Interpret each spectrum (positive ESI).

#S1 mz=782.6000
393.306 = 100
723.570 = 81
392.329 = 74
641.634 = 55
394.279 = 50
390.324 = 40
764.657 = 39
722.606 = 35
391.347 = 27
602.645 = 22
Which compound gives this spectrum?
Ion formula probably C45H85NO7P+. Eluted at 58.4 min.

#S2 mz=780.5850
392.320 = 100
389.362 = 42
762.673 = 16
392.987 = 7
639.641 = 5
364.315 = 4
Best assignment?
Ion formula probably C45H83NO7P+. Estimated probability 0.71. Eluted at 58.6 min.
Peak assignments: m/z 389.362 C23H49O4+

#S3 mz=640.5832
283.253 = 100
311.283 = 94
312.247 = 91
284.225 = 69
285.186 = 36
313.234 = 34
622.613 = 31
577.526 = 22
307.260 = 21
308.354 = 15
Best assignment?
Ion formula probably C39H78NO5+. This scan alone may not settle the call. Eluted at 58.6 min.

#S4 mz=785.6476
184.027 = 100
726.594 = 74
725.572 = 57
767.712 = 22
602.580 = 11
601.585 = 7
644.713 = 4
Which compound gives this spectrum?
Probably SM 40:2;O2, C45H89N2O6P, as [M+H]+. This scan alone may not settle the call. Estimated probability 0.81. Eluted at 58.6 min.
Peak assignments: m/z 184.027 C8H9O3P+•; m/z 725.572 C42H80NO6P+•

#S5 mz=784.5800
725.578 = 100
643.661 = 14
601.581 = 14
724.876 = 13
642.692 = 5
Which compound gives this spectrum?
Ion formula probably C44H83NO8P+. This scan alone may not settle the call. Eluted at 58.6 min.

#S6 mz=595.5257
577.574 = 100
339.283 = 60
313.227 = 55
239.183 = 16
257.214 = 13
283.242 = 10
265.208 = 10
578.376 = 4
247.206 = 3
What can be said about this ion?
Ion formula probably C37H71O5+. Some main peaks are unassigned, so the spectrum may be mixed. Eluted at 58.7 min.

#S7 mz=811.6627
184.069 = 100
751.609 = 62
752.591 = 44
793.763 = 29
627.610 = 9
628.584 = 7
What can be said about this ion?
Ion formula probably C48H91O9+. This ion alone may not settle the call. Some main peaks are unassigned, so the spectrum may be mixed. Eluted at 58.7 min.

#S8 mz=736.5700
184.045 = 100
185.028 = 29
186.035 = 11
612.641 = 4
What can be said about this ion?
Formula candidates: C40H82NO8S+, score 0.08. Eluted at 58.8 min.

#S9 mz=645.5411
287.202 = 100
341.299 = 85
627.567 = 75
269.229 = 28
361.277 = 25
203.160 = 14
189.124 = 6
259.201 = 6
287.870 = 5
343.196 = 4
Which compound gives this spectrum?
Ion formula probably C41H73O5+. Eluted at 58.9 min.

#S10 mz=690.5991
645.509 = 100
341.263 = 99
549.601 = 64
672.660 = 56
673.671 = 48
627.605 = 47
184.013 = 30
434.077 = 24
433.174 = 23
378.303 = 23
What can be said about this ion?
Ion formula probably C43H80NO5+. Some main peaks are unassigned, so the spectrum may be mixed. Eluted at 58.9 min.

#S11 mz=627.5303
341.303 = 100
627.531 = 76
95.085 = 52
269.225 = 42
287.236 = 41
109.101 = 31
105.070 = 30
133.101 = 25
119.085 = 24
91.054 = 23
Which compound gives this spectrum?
Ion formula probably C41H71O4+. Eluted at 59.1 min.
Peak assignments: m/z 91.054 C7H7+; m/z 95.085 C7H11+; m/z 105.070 C8H9+; m/z 109.101 C8H13+; m/z 119.085 C9H11+; m/z 133.101 C10H13+; m/z 269.225 C20H29+; m/z 287.236 C20H31O+; m/z 341.303 C21H41O3+; m/z 627.531 precursor

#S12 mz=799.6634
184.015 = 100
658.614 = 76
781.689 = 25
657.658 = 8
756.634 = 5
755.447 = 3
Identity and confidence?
Ion C46H92N2O6P+, likely [M+H]+ of C46H91N2O6P; structure open. This scan alone may not settle the call. Estimated probability 0.87. Eluted at 59.1 min.
Peak assignments: m/z 184.015 C7H7NO3P+

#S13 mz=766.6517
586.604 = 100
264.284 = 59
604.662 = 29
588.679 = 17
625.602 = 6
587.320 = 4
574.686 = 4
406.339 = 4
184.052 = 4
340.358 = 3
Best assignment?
Ion formula C46H88NO7+; adduct and structure open. This scan alone may not settle the call. Eluted at 59.2 min.

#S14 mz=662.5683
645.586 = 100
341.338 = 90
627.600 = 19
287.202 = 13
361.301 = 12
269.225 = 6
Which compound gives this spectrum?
Ion formula probably C41H76NO5+. Some main peaks are unassigned, so the spectrum may be mixed. Eluted at 59.2 min.

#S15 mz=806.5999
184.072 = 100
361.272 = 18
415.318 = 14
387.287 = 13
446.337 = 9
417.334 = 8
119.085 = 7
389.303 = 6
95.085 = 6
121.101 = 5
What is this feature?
Ion formula probably C47H85NO7P+. Estimated probability 0.69. Eluted at 59.2 min.
Peak assignments: m/z 95.085 C7H11+; m/z 119.085 C9H11+; m/z 121.101 C9H13+; m/z 184.072 C5H15NO4P+; m/z 361.272 C23H37O3+; m/z 387.287 C25H39O3+; m/z 389.303 C25H41O3+; m/z 415.318 C27H43O3+; m/z 417.334 C27H45O3+; m/z 446.337 C24H49NO4P+

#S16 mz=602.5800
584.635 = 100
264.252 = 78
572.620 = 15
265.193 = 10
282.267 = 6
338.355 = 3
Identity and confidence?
Ion formula C40H76NO2+; adduct and structure open. This scan alone may not settle the call. Some main peaks are unassigned, so the spectrum may be mixed. Eluted at 59.3 min.

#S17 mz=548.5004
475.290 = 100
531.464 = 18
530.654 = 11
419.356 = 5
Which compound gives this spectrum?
Ion formula C35H66NO3+; adduct and structure open. This scan alone may not settle the call. Some main peaks are unassigned, so the spectrum may be mixed. Eluted at 59.4 min.

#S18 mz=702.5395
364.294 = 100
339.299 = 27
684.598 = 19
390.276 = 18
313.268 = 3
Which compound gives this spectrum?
Ion formula probably C39H77NO7P+. Likely class: Glycerophospholipids. This scan alone may not settle the call. Estimated probability 0.82. Eluted at 59.4 min.
Peak assignments: m/z 364.294 C23H40O3+•; m/z 390.276 C20H41NO4P+

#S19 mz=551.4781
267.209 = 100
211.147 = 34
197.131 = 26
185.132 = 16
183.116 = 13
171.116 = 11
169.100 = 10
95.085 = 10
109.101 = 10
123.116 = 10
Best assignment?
Ion formula probably C38H63O2+. Estimated probability 0.55. Eluted at 59.5 min.
Possible structures for C38H62O2 [M+H]+ (probability): CCCCCCCCCCCCCCCCCC(=O)OCC=C(C)C=CC=C(C)C=CC1=C(C)C=CCC1(C)C (in silico) 0.18; other 0.82
Peak assignments: m/z 95.085 C7H11+; m/z 109.101 C8H13+; m/z 123.116 C9H15+; m/z 169.100 C13H13+; m/z 171.116 C13H15+; m/z 183.116 C14H15+; m/z 185.132 C14H17+; m/z 197.131 C15H17+; m/z 211.147 C16H19+; m/z 267.209 C20H27+

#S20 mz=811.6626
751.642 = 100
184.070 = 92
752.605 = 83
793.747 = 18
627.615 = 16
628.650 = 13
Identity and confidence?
Probably SM 42:3;O2, C47H91N2O6P, as [M+H]+. Estimated probability 0.81. Eluted at 59.8 min.
Peak assignments: m/z 751.642 C45H88N2O4P+ (loss of C2H4O2); m/z 752.605 C45H85O6P+•

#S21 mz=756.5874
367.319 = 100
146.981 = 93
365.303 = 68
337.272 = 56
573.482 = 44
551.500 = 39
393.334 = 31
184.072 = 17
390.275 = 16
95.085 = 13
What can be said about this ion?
Ion formula probably C43H83NO7P+. Estimated probability 0.69. Eluted at 59.8 min.
Peak assignments: m/z 95.085 C7H11+; m/z 184.072 C5H15NO4P+; m/z 337.272 C21H37O3+; m/z 365.303 C23H41O3+; m/z 367.319 C23H43O3+; m/z 390.275 C20H41NO4P+; m/z 393.334 C25H45O3+; m/z 551.500 C35H67O4+; m/z 573.482 C37H65O4+ (loss of C6H18NO3P)

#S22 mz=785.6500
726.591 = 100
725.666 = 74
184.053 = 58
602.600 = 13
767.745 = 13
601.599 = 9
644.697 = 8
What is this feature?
Probably SM 40:2;O2, C45H89N2O6P, as [M+H]+. This scan alone may not settle the call. Estimated probability 0.74. Eluted at 59.9 min.

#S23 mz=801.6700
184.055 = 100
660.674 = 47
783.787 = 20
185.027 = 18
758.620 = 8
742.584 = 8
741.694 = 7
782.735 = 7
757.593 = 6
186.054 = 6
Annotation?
Ion formula probably C46H92N2O6P+. The selected precursor is its M+2 isotope peak. Eluted at 60.1 min.

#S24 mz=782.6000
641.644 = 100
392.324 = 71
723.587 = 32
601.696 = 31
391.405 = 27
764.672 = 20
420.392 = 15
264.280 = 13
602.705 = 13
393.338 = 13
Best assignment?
Ion formula probably C45H85NO7P+. Estimated probability 0.61. Eluted at 60.5 min.
Peak assignments: m/z 393.338 C28H43N+•; m/z 723.587 C43H82NO5P+•

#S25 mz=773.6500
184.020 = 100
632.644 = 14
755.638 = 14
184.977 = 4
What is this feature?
Ion formula probably C44H90N2O6P+. Eluted at 60.5 min.

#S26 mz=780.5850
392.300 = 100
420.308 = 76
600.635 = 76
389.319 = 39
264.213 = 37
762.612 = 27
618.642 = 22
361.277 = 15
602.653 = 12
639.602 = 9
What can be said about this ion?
Ion formula probably C45H83NO7P+. Eluted at 60.6 min.

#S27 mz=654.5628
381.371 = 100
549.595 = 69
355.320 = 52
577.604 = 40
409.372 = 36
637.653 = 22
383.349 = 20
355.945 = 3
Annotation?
Ion formula probably C39H76NO6+. Eluted at 60.9 min.
Peak assignments: m/z 355.320 C22H43O3+; m/z 381.371 C25H49O2+; m/z 383.349 C24H47O3+

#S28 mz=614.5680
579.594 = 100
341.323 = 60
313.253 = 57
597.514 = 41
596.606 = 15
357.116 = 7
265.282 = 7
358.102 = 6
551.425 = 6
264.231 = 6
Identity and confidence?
Ion formula C37H76NO5+; adduct and structure open. This scan alone may not settle the call. Eluted at 61.3 min.

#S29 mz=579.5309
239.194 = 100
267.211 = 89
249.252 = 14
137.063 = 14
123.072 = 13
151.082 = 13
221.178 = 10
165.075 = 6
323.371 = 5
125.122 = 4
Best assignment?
Ion formula C37H71O4+; adduct and structure open. This scan alone may not settle the call. Eluted at 61.3 min.

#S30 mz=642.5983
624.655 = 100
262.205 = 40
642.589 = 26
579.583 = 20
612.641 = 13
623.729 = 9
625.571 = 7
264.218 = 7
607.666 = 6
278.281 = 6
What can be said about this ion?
Ion formula probably C39H80NO5+. This scan alone may not settle the call. Some main peaks are unassigned, so the spectrum may be mixed. Eluted at 61.3 min.

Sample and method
Organism: Mus musculus
Mass spectrometer: LTQ Orbitrap Velos
Time: 4 days
Material: lung
Method: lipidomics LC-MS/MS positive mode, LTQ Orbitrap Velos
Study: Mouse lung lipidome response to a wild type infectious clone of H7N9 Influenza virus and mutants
